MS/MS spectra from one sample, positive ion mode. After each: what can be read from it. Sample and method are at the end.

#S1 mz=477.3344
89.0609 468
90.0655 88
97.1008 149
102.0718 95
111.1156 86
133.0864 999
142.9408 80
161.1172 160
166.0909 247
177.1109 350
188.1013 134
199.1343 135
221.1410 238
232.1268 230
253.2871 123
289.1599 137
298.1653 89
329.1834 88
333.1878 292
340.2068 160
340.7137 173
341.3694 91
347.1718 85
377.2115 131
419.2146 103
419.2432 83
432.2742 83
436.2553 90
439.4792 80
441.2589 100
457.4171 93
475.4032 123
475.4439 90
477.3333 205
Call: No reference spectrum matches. No confident formula. Small ions: 111.1156 C8H15+, 97.1008 C7H13+, 89.0609 C4H9O2+. RT 8.4 min.

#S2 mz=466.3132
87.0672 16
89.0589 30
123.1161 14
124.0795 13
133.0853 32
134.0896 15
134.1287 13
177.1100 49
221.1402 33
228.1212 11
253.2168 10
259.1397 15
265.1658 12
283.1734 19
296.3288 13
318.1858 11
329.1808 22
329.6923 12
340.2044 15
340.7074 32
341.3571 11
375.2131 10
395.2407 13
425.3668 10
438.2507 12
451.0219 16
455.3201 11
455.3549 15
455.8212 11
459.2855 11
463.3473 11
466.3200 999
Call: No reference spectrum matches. No confident formula. Small ions: 134.1287 C5H16N3O+, 89.0589 C4H9O2+. RT 8.4 min.

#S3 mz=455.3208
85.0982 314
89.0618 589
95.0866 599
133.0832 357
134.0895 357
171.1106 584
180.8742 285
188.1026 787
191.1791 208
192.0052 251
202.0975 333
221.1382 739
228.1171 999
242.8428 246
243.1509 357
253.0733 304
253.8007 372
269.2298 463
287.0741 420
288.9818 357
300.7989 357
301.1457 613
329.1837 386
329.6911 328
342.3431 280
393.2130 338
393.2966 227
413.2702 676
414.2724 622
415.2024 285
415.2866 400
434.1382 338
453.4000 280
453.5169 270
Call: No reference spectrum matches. No confident formula. Losses from the precursor: C3H6 to 413.2702. Small ions: 95.0866 C7H11+. RT 8.4 min.

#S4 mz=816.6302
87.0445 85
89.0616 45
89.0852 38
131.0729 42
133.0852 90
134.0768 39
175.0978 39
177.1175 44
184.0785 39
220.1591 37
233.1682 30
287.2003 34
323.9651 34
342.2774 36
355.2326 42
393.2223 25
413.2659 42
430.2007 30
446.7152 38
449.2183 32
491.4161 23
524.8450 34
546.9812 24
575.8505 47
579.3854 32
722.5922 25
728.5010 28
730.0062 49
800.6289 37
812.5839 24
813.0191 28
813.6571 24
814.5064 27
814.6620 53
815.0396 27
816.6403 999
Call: Tentative composition C42H90NO13+. This scan alone may not settle the call. RT 8.5 min.

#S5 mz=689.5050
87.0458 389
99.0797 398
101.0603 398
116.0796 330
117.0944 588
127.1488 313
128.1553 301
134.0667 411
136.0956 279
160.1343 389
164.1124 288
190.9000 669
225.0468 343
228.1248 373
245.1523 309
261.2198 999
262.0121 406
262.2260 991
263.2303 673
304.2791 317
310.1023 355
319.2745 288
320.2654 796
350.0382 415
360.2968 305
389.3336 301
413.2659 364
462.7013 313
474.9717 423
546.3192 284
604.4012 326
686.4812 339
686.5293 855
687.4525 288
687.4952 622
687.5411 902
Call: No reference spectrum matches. No confident formula. Small ions: 136.0956 C5H14NO3+, 127.1488 C9H19+, 87.0458 C4H7O2+. RT 8.6 min.

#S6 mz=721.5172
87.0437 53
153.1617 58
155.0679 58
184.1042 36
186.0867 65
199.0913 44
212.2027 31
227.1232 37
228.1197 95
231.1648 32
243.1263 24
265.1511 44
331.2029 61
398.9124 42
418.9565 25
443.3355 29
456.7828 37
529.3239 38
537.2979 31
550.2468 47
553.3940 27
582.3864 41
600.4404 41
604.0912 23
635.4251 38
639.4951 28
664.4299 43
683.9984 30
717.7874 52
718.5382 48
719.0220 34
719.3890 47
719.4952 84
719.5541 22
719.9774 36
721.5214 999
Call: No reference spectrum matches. No confident formula. Small ions: 153.1617 C11H21+, 87.0437 C4H7O2+. RT 8.7 min.

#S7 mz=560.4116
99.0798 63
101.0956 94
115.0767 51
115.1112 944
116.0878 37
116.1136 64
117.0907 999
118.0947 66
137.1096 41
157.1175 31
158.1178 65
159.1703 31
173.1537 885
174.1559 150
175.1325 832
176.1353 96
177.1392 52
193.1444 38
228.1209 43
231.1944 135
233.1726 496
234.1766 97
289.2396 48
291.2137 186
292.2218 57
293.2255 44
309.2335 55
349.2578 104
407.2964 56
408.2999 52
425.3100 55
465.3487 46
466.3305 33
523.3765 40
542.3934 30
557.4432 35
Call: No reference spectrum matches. Ranked ion formulas (unconfirmed): C30H59NO6P+, score 0.13. RT 8.7 min.

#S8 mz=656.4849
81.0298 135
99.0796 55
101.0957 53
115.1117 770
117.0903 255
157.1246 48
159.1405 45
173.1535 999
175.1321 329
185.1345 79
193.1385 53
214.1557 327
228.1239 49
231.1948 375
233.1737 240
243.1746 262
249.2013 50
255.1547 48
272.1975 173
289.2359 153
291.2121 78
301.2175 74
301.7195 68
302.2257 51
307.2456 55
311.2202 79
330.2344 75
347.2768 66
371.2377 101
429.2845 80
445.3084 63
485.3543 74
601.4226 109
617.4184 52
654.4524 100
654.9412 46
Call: Ion C33H70NO11+, likely [M+NH4]+ of C33H66O11; structure open. Confidence 0.83. RT 9.3 min.

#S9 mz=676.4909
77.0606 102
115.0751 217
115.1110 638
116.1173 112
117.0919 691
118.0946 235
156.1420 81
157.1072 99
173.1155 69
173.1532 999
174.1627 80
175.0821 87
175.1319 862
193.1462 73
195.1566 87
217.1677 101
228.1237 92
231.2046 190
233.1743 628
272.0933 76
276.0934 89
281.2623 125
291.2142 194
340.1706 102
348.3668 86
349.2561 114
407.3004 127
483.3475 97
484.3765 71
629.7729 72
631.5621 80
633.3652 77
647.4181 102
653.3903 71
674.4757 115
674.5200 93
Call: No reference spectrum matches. No confident formula. Small ions: 116.1173 C5H14N3+, 77.0606 C3H9O2+. RT 9.4 min.

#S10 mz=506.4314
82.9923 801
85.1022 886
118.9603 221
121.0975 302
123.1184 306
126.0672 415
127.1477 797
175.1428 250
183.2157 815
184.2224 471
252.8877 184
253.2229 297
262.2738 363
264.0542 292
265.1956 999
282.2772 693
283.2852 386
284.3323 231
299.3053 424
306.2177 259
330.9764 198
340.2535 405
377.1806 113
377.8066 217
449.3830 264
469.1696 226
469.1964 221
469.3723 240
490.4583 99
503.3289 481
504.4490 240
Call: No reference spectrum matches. No confident formula. Small ions: 127.1477 C9H19+, 123.1184 C9H15+, 85.1022 C6H13+. RT 9.6 min.

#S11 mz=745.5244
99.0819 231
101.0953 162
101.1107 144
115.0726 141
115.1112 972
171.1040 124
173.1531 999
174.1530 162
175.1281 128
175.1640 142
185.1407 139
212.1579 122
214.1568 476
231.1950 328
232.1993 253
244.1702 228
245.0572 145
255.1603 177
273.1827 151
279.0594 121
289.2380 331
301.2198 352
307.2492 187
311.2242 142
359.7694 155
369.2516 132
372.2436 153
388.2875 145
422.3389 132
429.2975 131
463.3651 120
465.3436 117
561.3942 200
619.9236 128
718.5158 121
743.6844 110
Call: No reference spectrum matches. No confident formula. Losses from the precursor: HCN to 718.5158. Small ions: 99.0819 C6H11O+. RT 9.9 min.

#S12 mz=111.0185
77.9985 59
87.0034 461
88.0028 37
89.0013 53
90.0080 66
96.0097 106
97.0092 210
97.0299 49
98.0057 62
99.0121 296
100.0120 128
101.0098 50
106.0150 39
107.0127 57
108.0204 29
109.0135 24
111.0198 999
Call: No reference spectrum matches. No confident formula. RT 10.0 min.

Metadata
Organism: Homo sapiens
Acquired on: maXis
Preparation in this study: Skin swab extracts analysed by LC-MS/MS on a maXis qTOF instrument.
Material: skin swab extract
Project: skin swabs
MassIVE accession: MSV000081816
